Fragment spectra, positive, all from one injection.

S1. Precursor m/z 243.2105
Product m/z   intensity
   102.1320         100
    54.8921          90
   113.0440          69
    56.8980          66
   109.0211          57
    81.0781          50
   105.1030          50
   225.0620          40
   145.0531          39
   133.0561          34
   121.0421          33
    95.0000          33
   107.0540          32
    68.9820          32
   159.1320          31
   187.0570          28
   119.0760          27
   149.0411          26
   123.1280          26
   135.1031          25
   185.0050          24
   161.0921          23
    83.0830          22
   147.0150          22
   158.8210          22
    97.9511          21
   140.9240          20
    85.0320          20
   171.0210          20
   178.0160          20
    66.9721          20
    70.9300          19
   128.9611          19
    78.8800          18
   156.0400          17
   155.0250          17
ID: No formula scored well. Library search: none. Observed at 2780 s.

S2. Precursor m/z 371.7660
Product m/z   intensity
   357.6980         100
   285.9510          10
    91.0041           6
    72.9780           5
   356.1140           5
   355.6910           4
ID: Likely inorganic or metal-containing ion. Observed at 2775 s.

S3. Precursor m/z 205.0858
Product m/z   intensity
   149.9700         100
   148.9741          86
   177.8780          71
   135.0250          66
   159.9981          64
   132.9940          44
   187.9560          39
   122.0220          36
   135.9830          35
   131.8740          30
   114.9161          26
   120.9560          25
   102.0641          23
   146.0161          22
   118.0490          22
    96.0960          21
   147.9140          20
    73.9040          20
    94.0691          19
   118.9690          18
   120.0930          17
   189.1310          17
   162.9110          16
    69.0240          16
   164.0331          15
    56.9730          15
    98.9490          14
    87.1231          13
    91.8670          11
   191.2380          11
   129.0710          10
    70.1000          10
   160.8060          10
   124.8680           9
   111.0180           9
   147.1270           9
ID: No formula scored well. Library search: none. Observed at 2781 s.

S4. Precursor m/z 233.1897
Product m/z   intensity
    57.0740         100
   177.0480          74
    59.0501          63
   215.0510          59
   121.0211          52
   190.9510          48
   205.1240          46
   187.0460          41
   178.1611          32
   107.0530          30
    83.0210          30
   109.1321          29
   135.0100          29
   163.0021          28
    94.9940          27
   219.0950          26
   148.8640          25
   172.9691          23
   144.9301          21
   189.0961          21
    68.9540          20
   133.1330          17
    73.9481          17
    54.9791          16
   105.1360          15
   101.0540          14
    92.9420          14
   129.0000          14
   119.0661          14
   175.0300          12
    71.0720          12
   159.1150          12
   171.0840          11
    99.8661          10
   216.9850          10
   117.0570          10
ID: No formula scored well. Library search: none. Observed at 2787 s.

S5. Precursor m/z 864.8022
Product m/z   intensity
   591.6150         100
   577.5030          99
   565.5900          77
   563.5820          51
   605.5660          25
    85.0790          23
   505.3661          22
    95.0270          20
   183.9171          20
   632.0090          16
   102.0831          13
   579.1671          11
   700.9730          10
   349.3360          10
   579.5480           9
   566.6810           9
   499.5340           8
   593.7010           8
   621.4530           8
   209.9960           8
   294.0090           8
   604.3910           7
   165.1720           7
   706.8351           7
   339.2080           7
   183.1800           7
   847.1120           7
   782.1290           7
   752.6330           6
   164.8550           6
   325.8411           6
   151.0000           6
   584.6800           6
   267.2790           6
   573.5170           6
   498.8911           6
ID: Tentative composition C54H106NO6+. Observed at 2783 s.

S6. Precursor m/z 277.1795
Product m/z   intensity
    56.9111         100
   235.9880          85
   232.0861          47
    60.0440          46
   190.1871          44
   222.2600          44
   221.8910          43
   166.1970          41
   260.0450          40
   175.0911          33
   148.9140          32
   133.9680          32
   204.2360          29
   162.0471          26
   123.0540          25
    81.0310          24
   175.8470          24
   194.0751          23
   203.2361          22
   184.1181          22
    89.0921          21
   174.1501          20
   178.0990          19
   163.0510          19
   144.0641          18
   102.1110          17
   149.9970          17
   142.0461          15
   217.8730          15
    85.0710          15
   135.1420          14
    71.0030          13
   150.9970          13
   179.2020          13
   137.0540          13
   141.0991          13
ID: Neutral losses: H3PO4 to 179.2020. No formula scored well. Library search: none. Observed at 2787 s.

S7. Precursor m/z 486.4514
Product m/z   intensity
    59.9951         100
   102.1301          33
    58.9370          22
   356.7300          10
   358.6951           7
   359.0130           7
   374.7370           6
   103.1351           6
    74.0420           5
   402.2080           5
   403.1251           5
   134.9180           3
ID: Tentative composition C29H60NO4+. Some main peaks are unassigned, so the spectrum may be mixed. Observed at 2791 s.

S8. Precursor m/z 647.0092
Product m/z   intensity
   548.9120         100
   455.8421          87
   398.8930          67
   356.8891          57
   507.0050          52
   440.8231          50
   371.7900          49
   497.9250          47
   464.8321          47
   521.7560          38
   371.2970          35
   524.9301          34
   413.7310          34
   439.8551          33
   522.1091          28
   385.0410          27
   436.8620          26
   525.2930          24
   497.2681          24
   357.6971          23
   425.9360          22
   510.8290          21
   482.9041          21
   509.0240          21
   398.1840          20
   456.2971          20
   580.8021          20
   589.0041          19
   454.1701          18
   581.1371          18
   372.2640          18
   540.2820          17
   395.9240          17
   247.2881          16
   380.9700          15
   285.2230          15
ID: Likely inorganic or metal-containing ion. Observed at 2775 s.

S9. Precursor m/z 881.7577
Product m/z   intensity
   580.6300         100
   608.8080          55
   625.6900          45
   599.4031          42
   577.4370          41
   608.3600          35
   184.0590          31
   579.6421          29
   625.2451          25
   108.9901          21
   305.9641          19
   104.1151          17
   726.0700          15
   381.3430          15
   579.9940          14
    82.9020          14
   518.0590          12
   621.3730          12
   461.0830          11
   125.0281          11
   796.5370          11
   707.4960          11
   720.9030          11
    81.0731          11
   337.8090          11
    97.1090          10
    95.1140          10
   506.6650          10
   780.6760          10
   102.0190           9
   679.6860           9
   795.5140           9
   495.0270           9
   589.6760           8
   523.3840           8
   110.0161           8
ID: Tentative composition C55H102NaO6+. This ion alone may not settle the call. Observed at 2790 s.

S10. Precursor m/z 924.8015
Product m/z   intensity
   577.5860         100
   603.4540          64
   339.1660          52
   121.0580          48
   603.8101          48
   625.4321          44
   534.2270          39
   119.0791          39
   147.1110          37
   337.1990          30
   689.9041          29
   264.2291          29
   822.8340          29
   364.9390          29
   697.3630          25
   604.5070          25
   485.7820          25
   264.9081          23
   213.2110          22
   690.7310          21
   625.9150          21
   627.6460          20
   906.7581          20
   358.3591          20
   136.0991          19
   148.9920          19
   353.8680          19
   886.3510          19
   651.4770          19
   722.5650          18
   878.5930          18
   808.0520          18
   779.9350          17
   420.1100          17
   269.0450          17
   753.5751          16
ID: Tentative composition C59H106NO6+. Some main peaks are unassigned, so the spectrum may be mixed. Observed at 2775 s.

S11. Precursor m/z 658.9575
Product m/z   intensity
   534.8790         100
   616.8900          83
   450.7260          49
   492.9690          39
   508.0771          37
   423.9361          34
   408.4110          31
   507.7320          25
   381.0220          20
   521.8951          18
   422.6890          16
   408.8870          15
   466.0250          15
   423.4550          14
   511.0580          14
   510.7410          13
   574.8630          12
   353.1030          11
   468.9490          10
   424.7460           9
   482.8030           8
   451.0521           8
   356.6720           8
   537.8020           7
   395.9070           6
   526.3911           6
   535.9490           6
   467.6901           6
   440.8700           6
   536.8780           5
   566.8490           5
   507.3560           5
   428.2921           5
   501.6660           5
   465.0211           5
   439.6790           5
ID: Likely inorganic or metal-containing ion. Observed at 2779 s.

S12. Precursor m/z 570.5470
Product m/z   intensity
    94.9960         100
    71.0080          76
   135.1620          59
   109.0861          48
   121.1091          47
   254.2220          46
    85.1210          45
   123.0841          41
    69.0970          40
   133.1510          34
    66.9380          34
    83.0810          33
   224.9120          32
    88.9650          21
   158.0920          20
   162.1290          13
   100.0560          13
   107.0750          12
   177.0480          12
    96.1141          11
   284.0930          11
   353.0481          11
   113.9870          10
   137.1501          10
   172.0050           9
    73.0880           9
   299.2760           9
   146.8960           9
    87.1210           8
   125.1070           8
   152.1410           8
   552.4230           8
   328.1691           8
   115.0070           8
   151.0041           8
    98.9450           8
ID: No formula scored well. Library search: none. Observed at 2786 s.

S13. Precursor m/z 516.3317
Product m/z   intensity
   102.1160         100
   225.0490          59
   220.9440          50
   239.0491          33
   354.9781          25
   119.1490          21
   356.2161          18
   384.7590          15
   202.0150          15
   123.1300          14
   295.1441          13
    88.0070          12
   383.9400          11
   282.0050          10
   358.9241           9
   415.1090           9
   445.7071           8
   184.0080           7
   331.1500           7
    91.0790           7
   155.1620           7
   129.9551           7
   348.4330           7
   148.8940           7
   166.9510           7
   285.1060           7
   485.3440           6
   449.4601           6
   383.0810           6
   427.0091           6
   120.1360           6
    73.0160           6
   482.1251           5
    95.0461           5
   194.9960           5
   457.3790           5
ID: Tentative composition C30H46NO6+. Some main peaks are unassigned, so the spectrum may be mixed. Observed at 2775 s.

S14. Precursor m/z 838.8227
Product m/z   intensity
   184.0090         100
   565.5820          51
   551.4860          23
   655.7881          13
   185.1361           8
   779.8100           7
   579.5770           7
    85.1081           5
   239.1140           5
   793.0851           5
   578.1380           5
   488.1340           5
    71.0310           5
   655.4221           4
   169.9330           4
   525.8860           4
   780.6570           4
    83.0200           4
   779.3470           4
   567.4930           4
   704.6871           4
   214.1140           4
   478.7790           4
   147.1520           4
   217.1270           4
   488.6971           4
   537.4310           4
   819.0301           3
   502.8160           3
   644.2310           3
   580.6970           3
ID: Tentative composition C53H108NO5+. This scan alone may not settle the call. Some main peaks are unassigned, so the spectrum may be mixed. Observed at 2786 s.

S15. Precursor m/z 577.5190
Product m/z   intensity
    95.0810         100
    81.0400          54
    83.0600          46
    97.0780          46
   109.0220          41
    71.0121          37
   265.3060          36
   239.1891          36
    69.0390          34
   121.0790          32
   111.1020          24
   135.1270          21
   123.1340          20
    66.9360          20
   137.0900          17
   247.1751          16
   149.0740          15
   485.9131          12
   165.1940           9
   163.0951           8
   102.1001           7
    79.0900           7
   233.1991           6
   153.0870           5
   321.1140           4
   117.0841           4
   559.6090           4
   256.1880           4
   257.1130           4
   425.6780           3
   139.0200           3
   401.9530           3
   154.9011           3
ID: No formula scored well. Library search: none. Observed at 2792 s.

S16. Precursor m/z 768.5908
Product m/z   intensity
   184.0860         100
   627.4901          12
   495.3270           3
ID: Ion formula C44H83NO7P+; adduct and structure open. Class: Glycerophospholipids. This scan alone may not settle the call. Observed at 2789 s.

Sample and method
Species: Homo sapiens
Instrument: Orbitrap Eclipse
Preparation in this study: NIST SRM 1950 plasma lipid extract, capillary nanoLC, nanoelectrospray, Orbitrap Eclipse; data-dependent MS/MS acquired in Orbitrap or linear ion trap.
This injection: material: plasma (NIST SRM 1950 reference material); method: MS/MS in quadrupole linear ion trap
Data set: Maximizing MS/MS Acquisition for Lipidomics Using Capillary Separation and Orbitrap Tribrid Mass Spectrometer
MassIVE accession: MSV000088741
